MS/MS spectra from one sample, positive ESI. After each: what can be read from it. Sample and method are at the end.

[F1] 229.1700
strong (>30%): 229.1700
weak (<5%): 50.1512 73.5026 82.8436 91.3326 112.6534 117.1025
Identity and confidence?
Tentative composition C15H21N2+. This ion alone may not settle the call. Observed at 3.6 min.

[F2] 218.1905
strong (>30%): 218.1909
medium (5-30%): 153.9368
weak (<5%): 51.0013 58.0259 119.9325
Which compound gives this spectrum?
Tentative composition C15H24N+. Observed at 3.6 min.

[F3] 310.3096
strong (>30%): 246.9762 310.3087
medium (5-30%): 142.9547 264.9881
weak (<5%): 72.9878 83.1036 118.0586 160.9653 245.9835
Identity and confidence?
The ion is C20H40NO+. May be an in-source fragment. Observed at 3.5 min.

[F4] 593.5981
strong (>30%): 309.3255 [C20H41N2+] 310.3099 [C20H40NO+]
medium (5-30%): 311.3141 327.3381 [C20H43N2O+]
weak (<5%): 63.9057 67.9552 99.1022 192.9212 281.8247 305.1034 314.9213 584.1693
Best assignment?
Tentatively CCCCCCCCCCCCCCCCCC(=O)NCCNC(=O)CCCCCCCCCCCCCCCCC or a related isomer (C38H76N2O2, [M+H]+). Likely class: Fatty Acyls. Observed at 3.5 min.
Chance of each structure for C38H76N2O2 [M+H]+: CCCCCCCCCCCCCCCCCC(=O)NCCNC(=O)CCCCCCCCCCCCCCCCC (0.49); other (0.51)

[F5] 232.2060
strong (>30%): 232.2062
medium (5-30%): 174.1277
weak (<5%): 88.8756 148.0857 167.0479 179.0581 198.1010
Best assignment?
Tentative composition C16H26N+. Observed at 3.4 min.

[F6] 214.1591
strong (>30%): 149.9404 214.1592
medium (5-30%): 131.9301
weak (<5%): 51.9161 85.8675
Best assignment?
Likely inorganic or metal-containing ion. This scan alone may not settle the call. Observed at 3.5 min.

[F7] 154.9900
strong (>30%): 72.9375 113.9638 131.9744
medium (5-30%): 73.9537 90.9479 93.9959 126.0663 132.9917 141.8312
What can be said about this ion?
Likely inorganic or metal-containing ion. Observed at 3.6 min.

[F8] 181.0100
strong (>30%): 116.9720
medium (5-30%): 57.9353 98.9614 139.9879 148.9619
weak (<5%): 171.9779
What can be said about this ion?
Likely inorganic or metal-containing ion. Observed at 3.6 min.

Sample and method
Acquired on: Q Exactive
Study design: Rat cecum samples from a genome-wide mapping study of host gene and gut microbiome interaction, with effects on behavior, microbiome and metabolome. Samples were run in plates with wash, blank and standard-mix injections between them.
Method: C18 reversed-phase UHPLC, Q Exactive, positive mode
Run type: blank
Title: SEED - Rat Cecum
